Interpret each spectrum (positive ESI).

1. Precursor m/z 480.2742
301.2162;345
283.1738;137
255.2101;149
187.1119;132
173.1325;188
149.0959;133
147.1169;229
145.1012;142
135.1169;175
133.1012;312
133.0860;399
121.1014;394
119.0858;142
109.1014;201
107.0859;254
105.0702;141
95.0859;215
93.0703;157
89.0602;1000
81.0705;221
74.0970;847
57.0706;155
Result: By mass alone: 119.0858 C9H11+, 109.1014 C8H13+, 107.0859 C8H11+, 105.0702 C8H9+, 95.0859 C7H11+, 93.0703 C7H9+, 89.0602 C4H9O2+. Formula: undetermined. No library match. Observed at 598 s.

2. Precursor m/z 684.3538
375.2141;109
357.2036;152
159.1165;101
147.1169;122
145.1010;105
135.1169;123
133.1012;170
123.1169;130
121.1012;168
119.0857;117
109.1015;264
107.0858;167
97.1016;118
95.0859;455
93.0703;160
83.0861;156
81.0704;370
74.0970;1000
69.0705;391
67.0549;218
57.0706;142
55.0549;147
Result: By mass alone: 123.1169 C9H15+, 119.0857 C9H11+, 109.1015 C8H13+, 107.0858 C8H11+, 97.1016 C7H13+, 95.0859 C7H11+, 93.0703 C7H9+, 83.0861 C6H11+, 81.0704 C6H9+. Formula: undetermined. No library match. Observed at 598 s.

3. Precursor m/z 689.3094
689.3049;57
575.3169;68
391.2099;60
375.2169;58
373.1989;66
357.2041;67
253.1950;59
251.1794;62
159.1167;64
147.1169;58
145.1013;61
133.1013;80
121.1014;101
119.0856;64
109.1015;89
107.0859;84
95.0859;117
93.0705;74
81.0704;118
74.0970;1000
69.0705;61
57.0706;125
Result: By mass alone: 119.0856 C9H11+, 109.1015 C8H13+, 107.0859 C8H11+, 95.0859 C7H11+. Formula: undetermined. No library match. Observed at 599 s.

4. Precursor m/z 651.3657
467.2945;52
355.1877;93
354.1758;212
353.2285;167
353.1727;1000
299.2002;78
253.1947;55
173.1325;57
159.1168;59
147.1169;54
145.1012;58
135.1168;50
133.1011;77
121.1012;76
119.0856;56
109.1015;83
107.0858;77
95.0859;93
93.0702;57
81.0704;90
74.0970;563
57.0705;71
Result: Tentative composition C40H52NaO6+. Another ion of the same compound would help confirm this. Confidence 0.69. Observed at 599 s.
Peak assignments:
m/z 467.2945 C33H39O2+
m/z 355.1877 C20H28NaO4+
m/z 353.1727 C20H26NaO4+
m/z 299.2002 C20H27O2+
m/z 253.1947 C19H25+
m/z 119.0856 C9H11+
m/z 109.1015 C8H13+
m/z 107.0858 C8H11+
m/z 95.0859 C7H11+
m/z 93.0702 C7H9+
m/z 81.0704 C6H9+
m/z 57.0705 C4H9+

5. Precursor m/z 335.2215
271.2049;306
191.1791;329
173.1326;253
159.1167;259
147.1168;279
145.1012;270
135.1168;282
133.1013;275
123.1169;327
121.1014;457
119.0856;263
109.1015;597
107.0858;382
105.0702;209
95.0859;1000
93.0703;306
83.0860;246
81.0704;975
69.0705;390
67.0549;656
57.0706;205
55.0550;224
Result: C20H31O4+; most likely C20H30O4 as [M+H]+. No structure assigned. A better scan would help confirm this. Confidence 0.78. Observed at 600 s.
Peak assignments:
m/z 271.2049 C19H27O+ (loss of CH2O2 + H2O)
m/z 191.1791 C14H23+
m/z 123.1169 C9H15+
m/z 119.0856 C9H11+
m/z 109.1015 C8H13+
m/z 107.0858 C8H11+
m/z 105.0702 C8H9+
m/z 95.0859 C7H11+
m/z 93.0703 C7H9+
m/z 83.0860 C6H11+
m/z 81.0704 C6H9+
m/z 69.0705 C5H9+
m/z 67.0549 C5H7+
m/z 57.0706 C4H9+
m/z 55.0550 C4H7+

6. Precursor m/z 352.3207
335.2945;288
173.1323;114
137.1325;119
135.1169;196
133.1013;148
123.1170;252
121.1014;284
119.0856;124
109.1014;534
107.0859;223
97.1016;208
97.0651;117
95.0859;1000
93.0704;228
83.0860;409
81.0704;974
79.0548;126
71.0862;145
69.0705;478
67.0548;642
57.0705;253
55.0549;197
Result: C22H42NO2+; most likely C22H38O2 as [M+NH4]+. No structure assigned. Confidence 0.89. Observed at 601 s.
Peak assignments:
m/z 335.2945 C22H39O2+ (loss of NH3)
m/z 137.1325 C10H17+
m/z 123.1170 C9H15+
m/z 119.0856 C9H11+
m/z 109.1014 C8H13+
m/z 107.0859 C8H11+
m/z 97.1016 C7H13+
m/z 97.0651 C6H9O+
m/z 95.0859 C7H11+
m/z 93.0704 C7H9+
m/z 83.0860 C6H11+
m/z 81.0704 C6H9+
m/z 79.0548 C6H7+
m/z 71.0862 C5H11+
m/z 69.0705 C5H9+
m/z 67.0548 C5H7+
m/z 57.0705 C4H9+
m/z 55.0549 C4H7+

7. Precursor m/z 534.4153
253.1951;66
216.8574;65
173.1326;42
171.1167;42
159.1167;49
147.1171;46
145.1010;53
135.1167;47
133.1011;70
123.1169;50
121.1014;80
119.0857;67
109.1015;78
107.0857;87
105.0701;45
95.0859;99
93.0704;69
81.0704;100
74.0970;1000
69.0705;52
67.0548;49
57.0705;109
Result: Tentative composition C32H56NO5+. Confidence 0.58. Observed at 601 s.
Peak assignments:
m/z 253.1951 C19H25+
m/z 123.1169 C9H15+
m/z 119.0857 C9H11+
m/z 109.1015 C8H13+
m/z 107.0857 C8H11+
m/z 105.0701 C8H9+
m/z 95.0859 C7H11+
m/z 93.0704 C7H9+
m/z 81.0704 C6H9+
m/z 74.0970 C4H12N+
m/z 69.0705 C5H9+
m/z 67.0548 C5H7+
m/z 57.0705 C4H9+

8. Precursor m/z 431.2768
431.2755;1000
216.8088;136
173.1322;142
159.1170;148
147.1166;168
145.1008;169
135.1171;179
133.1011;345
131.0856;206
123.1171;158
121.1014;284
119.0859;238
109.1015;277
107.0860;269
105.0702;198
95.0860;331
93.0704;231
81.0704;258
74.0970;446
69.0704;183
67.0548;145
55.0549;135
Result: C24H40NaO5+; most likely C24H40O5 as [M+Na]+. No structure assigned. Confidence 0.89. Observed at 602 s.
Peak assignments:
m/z 431.2755 precursor
m/z 123.1171 C9H15+
m/z 119.0859 C9H11+
m/z 109.1015 C8H13+
m/z 107.0860 C8H11+
m/z 105.0702 C8H9+
m/z 95.0860 C7H11+
m/z 93.0704 C7H9+
m/z 81.0704 C6H9+
m/z 69.0704 C5H9+
m/z 67.0548 C5H7+
m/z 55.0549 C4H7+

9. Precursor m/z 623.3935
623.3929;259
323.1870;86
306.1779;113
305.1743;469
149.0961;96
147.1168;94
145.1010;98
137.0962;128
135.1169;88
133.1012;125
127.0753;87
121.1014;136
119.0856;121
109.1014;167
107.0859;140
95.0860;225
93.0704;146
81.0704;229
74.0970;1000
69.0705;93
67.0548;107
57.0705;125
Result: By mass alone: 137.0962 C9H13O+, 127.0753 C7H11O2+, 119.0856 C9H11+, 109.1014 C8H13+, 107.0859 C8H11+, 95.0860 C7H11+, 93.0704 C7H9+, 81.0704 C6H9+. Formula: undetermined. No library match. Observed at 603 s.

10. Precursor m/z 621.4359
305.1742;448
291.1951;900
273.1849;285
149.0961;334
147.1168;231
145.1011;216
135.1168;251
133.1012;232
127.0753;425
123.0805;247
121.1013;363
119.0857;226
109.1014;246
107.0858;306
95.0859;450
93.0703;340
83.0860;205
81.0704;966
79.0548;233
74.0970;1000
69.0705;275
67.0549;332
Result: The ion is C36H61O8+. Confidence 0.94. Observed at 603 s.
Peak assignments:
m/z 305.1742 C18H25O4+
m/z 291.1951 C18H27O3+
m/z 273.1849 C18H25O2+
m/z 127.0753 C7H11O2+
m/z 123.0805 C8H11O+
m/z 119.0857 C9H11+
m/z 109.1014 C8H13+
m/z 107.0858 C8H11+
m/z 95.0859 C7H11+
m/z 93.0703 C7H9+
m/z 83.0860 C6H11+
m/z 81.0704 C6H9+
m/z 79.0548 C6H7+
m/z 69.0705 C5H9+
m/z 67.0549 C5H7+

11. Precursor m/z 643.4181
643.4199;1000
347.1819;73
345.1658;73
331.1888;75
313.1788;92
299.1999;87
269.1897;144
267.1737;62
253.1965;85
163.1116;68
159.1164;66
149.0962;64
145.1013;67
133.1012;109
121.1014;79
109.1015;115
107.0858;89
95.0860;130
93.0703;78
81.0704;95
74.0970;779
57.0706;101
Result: The ion is C36H60NaO8+. Another ion of the same compound would help confirm this. Confidence 0.92. Observed at 603 s.
Peak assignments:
m/z 643.4199 precursor
m/z 331.1888 C18H28NaO4+
m/z 299.1999 C20H27O2+
m/z 269.1897 C19H25O+
m/z 267.1737 C19H23O+
m/z 163.1116 C11H15O+
m/z 109.1015 C8H13+
m/z 107.0858 C8H11+
m/z 95.0860 C7H11+
m/z 93.0703 C7H9+
m/z 81.0704 C6H9+
m/z 57.0706 C4H9+

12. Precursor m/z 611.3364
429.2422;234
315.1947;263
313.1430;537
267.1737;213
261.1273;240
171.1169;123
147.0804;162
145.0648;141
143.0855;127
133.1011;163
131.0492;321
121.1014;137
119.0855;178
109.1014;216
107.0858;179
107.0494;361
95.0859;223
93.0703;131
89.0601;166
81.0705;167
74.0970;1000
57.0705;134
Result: By mass alone: 143.0855 C11H11+, 119.0855 C9H11+, 109.1014 C8H13+, 107.0858 C8H11+, 107.0494 C7H7O+, 95.0859 C7H11+, 93.0703 C7H9+, 89.0601 C4H9O2+, 74.0970 C4H12N+. Formula: undetermined. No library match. Observed at 603 s.

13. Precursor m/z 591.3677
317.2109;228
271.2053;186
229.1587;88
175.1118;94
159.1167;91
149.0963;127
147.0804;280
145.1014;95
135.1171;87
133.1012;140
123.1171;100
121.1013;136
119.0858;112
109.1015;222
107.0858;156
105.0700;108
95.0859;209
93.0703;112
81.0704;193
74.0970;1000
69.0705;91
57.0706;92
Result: By mass alone: 123.1171 C9H15+, 119.0858 C9H11+, 109.1015 C8H13+, 107.0858 C8H11+, 105.0700 C8H9+, 95.0859 C7H11+, 93.0703 C7H9+, 81.0704 C6H9+. Formula: undetermined. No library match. Observed at 603 s.

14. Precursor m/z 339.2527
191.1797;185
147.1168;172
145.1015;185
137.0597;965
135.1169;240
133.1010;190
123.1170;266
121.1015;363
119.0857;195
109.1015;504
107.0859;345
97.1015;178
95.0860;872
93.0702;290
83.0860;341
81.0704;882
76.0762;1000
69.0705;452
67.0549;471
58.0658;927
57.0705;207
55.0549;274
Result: C20H35O4+; most likely C20H34O4 as [M+H]+. No structure assigned. Confidence 0.85. Observed at 604 s.
Possible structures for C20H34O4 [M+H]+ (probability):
aphidicolin, CC1(CO)C(O)CCC2(C)C1CCC1CC3CC12CCC3(O)CO, p=0.12
none of these, p=0.88
Peak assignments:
m/z 191.1797 C14H23+
m/z 137.0597 C8H9O2+
m/z 123.1170 C9H15+
m/z 119.0857 C9H11+
m/z 109.1015 C8H13+
m/z 107.0859 C8H11+
m/z 97.1015 C7H13+
m/z 95.0860 C7H11+
m/z 93.0702 C7H9+
m/z 83.0860 C6H11+
m/z 81.0704 C6H9+
m/z 69.0705 C5H9+
m/z 67.0549 C5H7+
m/z 57.0705 C4H9+
m/z 55.0549 C4H7+

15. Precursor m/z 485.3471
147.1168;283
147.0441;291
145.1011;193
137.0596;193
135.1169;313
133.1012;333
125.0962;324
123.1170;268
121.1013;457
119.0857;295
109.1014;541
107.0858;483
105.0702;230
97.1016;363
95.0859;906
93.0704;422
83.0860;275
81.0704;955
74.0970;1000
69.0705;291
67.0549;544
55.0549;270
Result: By mass alone: 125.0962 C8H13O+, 123.1170 C9H15+, 119.0857 C9H11+, 109.1014 C8H13+, 107.0858 C8H11+, 105.0702 C8H9+, 97.1016 C7H13+, 95.0859 C7H11+, 93.0704 C7H9+, 83.0860 C6H11+, 81.0704 C6H9+. Formula: undetermined. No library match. Observed at 604 s.

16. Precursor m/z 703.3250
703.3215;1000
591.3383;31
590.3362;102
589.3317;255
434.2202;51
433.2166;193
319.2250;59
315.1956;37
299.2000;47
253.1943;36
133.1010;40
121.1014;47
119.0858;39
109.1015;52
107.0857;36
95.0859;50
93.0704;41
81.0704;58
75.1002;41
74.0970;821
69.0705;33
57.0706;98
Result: By mass alone: 109.1015 C8H13+, 95.0859 C7H11+, 81.0704 C6H9+. Formula: undetermined. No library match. Observed at 604 s.

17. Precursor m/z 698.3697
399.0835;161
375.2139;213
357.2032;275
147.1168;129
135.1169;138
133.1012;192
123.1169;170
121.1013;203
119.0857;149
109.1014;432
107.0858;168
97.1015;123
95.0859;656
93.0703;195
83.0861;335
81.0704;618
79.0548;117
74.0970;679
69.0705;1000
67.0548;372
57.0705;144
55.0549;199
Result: By mass alone: 123.1169 C9H15+, 119.0857 C9H11+, 109.1014 C8H13+, 107.0858 C8H11+, 97.1015 C7H13+, 95.0859 C7H11+, 93.0703 C7H9+, 83.0861 C6H11+, 81.0704 C6H9+. Formula: undetermined. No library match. Observed at 604 s.

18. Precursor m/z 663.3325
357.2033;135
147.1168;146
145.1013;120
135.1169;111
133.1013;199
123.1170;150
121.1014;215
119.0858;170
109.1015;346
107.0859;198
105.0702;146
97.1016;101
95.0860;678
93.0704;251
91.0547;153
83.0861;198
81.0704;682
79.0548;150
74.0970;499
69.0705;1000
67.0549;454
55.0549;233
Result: By mass alone: 123.1170 C9H15+, 119.0858 C9H11+, 109.1015 C8H13+, 107.0859 C8H11+, 105.0702 C8H9+, 97.1016 C7H13+, 95.0860 C7H11+, 93.0704 C7H9+, 91.0547 C7H7+, 83.0861 C6H11+, 79.0548 C6H7+. Formula: undetermined. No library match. Observed at 605 s.

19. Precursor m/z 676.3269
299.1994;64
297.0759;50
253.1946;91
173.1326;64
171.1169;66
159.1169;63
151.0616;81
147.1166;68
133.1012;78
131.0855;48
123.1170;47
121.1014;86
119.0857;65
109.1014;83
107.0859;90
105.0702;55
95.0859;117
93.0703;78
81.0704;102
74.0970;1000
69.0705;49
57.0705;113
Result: By mass alone: 151.0616 C6H7N4O+, 119.0857 C9H11+, 109.1014 C8H13+, 107.0859 C8H11+, 105.0702 C8H9+, 95.0859 C7H11+, 93.0703 C7H9+, 81.0704 C6H9+. Formula: undetermined. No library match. Observed at 605 s.

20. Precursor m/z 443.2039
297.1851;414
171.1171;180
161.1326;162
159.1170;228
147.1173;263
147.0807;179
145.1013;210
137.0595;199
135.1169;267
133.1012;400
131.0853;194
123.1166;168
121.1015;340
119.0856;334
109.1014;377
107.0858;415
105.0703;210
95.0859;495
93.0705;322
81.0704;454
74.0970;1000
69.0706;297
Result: By mass alone: 161.1326 C12H17+, 123.1166 C9H15+, 119.0856 C9H11+, 109.1014 C8H13+, 107.0858 C8H11+, 105.0703 C8H9+, 95.0859 C7H11+, 81.0704 C6H9+. Formula: undetermined. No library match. Observed at 606 s.

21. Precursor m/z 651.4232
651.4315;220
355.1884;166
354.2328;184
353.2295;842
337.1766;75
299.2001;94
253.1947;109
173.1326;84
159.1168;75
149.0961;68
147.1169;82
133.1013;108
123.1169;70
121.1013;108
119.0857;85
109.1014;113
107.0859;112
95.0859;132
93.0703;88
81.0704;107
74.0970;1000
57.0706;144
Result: By mass alone: 123.1169 C9H15+, 119.0857 C9H11+, 109.1014 C8H13+, 107.0859 C8H11+, 95.0859 C7H11+, 93.0703 C7H9+, 81.0704 C6H9+. Formula: undetermined. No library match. Observed at 606 s.

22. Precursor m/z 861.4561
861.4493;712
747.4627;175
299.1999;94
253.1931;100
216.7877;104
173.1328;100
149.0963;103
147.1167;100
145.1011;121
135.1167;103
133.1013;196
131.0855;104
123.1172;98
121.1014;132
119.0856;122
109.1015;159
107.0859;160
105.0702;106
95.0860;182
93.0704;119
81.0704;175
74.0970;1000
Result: By mass alone: 123.1172 C9H15+, 119.0856 C9H11+, 109.1015 C8H13+, 107.0859 C8H11+, 105.0702 C8H9+, 95.0860 C7H11+, 93.0704 C7H9+, 81.0704 C6H9+. Formula: undetermined. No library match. Observed at 607 s.

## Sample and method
Source given for the study: environmental samples
MS platform: Q Exactive HF
Preparation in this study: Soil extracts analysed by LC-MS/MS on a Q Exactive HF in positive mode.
Material: forest soil
Method: positive mode LC-MS/MS, Q Exactive HF
Setting: forest
Title: Tuebingen Forest Soil Meta-Metabolome
Keywords: Soil, Meta-Metabolome
Accession: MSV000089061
